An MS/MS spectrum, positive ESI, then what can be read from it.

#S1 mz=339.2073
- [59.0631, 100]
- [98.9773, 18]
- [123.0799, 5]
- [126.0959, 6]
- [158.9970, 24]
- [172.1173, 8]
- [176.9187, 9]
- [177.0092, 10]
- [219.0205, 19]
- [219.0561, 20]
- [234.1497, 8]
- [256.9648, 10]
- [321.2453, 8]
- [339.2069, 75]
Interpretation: Best ion formula, uncertain: C21H27N2O2+. This scan alone may not settle the call. Much of the strong signal is not assigned to this ion. Retention 0.9 min.

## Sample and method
Organism: Mus musculus
Run details: genotype: db/db diabetic; material: Kidney; health: diabetic; method: positive ion mode
Title: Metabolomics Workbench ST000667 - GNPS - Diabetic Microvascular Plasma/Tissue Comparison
